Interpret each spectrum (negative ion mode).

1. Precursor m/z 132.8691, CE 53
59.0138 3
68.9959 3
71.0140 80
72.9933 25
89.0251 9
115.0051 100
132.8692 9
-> No confident formula. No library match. The spectrum may be mixed. tR 10.2 min.

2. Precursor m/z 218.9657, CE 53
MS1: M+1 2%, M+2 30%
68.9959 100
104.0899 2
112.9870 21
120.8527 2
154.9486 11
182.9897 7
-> C3H2ClF6O2-; most likely C3H2F6O2 as [M+Cl]-. No structure assigned. Confidence 0.84. tR 10.2 min.
Structure candidates for C3H2F6O2 [M+Cl]-, most likely first: 1,1,1,3,3,3-hexafluoropropane-2,2-diol, OC(O)(C(F)(F)F)C(F)(F)F: 0.57 | other: 0.43
Peaks: 68.9959 CF3- | 182.9897 C3HF6O2- loss of HCl

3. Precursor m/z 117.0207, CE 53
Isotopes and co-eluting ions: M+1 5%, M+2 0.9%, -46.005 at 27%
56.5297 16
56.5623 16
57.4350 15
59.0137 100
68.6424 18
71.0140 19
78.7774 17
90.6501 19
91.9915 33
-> The ion is C5HN4-. This ion alone may not settle the call. Much of the strong signal is not assigned to this ion. tR 10.1 min.

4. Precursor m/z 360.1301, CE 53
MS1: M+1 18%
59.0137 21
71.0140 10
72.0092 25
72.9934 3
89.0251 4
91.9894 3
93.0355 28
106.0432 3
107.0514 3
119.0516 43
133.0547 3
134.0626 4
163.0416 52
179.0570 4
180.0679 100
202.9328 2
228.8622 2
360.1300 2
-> Neutral losses: C6H12O6 to 180.0679. Low-mass fragments fit 72.0092 C2H2NO2-, 71.0140 C3H3O2-, 59.0137 C2H3O2-. No confident formula. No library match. tR 9.9 min.

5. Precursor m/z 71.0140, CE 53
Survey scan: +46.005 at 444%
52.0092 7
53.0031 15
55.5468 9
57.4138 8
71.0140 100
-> Tentative composition C3H3O2-. tR 10.2 min.

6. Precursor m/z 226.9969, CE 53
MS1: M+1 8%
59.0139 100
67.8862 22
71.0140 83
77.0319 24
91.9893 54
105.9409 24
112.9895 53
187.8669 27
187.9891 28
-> Low-mass fragments fit 71.0140 C3H3O2-, 59.0139 C2H3O2-. No confident formula. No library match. tR 10.1 min.

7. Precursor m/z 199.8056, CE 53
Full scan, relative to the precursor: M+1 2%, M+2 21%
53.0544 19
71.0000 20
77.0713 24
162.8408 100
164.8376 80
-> Reads as inorganic or metal-containing ion. A better scan would help confirm this. Confidence 0.74. tR 10.0 min.

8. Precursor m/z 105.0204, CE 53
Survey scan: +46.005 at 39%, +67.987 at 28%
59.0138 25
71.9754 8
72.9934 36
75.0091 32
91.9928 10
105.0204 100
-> Neutral losses: CH2O to 75.0091, CH4O to 72.9934. Low-mass fragments fit 75.0091 C2H3O3-, 72.9934 C2HO3-, 59.0138 C2H3O2-. No confident formula. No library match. tR 10.0 min.

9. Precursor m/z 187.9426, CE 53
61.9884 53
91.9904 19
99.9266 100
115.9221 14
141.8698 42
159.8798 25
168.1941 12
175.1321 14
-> Reads as inorganic or metal-containing ion. Confidence 0.80. tR 10.2 min.

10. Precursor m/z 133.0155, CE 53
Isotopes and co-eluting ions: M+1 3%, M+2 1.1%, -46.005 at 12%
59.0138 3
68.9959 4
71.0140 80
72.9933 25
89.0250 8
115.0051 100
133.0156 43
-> Tentative composition C5HN4O-. A better scan would help confirm this. tR 9.9 min.

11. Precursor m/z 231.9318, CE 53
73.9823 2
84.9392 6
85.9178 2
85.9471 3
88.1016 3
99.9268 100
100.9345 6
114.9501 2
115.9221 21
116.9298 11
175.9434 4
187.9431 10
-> Reads as inorganic or metal-containing ion. Confidence 0.80. tR 10.0 min.

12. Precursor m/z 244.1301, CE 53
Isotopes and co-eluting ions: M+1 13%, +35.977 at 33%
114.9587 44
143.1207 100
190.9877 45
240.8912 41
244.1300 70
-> Tentative composition C10H18N3O4-. A better scan would help confirm this. Much of the strong signal is not assigned to this ion. tR 10.2 min.

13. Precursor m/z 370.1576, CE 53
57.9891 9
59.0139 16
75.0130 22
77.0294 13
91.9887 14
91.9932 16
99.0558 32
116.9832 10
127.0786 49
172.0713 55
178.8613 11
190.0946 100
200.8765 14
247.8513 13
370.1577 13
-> Neutral losses: C6H12O6 to 190.0946. Low-mass fragments fit 59.0139 C2H3O2-. No confident formula. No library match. tR 9.9 min.

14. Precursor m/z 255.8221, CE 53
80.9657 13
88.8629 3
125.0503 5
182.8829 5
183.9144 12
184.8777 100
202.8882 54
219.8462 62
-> Reads as inorganic or metal-containing ion. Confidence 0.80. tR 10.3 min.

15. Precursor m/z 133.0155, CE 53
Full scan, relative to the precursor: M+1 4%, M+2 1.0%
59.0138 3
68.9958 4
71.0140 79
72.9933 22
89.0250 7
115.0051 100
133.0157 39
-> Tentative composition C5HN4O-. A better scan would help confirm this. tR 10.3 min.

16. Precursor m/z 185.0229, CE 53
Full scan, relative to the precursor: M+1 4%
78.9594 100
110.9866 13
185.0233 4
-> Reads as inorganic or metal-containing ion. Confidence 0.80. tR 10.3 min.

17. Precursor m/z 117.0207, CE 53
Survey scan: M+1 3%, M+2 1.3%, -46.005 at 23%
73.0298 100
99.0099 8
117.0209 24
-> Tentative composition C5HN4-. This ion alone may not settle the call. tR 10.2 min.

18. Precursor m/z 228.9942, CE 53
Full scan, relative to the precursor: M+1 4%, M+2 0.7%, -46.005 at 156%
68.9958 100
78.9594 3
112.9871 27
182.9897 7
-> Tentative composition C4H3F6O4-. Confidence 0.84. tR 10.1 min.
Peaks: 68.9958 CF3- | 182.9897 C3HF6O2- loss of CH2O2

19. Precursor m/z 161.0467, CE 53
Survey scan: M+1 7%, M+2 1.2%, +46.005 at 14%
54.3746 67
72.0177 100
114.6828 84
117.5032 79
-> Tentative composition C7H5N4O-. This ion alone may not settle the call. Much of the strong signal is not assigned to this ion. tR 9.9 min.

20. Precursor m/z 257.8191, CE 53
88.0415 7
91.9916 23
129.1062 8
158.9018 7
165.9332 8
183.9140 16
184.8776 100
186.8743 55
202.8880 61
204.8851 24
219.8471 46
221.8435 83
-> Reads as inorganic or metal-containing ion. Confidence 0.80. tR 10.3 min.

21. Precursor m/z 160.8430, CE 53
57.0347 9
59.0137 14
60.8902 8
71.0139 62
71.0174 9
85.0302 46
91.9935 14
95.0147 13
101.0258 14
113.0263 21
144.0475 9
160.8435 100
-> No confident formula. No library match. The spectrum may be mixed. tR 10.1 min.

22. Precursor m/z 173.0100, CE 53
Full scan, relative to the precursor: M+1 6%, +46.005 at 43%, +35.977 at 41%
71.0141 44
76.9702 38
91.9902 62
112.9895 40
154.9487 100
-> Tentative composition C6H5O6-. tR 10.3 min.

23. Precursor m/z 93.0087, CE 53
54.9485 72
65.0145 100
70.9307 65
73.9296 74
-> Reads as inorganic or metal-containing ion. Confidence 0.65. tR 10.3 min.

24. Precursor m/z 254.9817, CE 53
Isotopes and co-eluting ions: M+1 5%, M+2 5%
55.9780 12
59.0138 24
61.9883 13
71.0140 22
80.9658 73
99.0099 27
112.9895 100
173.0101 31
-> Tentative composition C6H7O9S-. tR 10.1 min.

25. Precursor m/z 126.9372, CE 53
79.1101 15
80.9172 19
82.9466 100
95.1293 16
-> Reads as inorganic or metal-containing ion. Confidence 0.65. tR 10.1 min.

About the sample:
Organism or sample type: Mus musculus
Acquired on: Thermo Q Exactive Orbitrap
This injection: time: 4 h after injection; material: duodenum intestinal content; treatment: vehicle (saline); chromatography: HILIC; Merck SeQuant ZIC-HILIC (150 x 2.1 mm, 5 µm); treatment group: Vehicle; sample source: Intestinal content
Title: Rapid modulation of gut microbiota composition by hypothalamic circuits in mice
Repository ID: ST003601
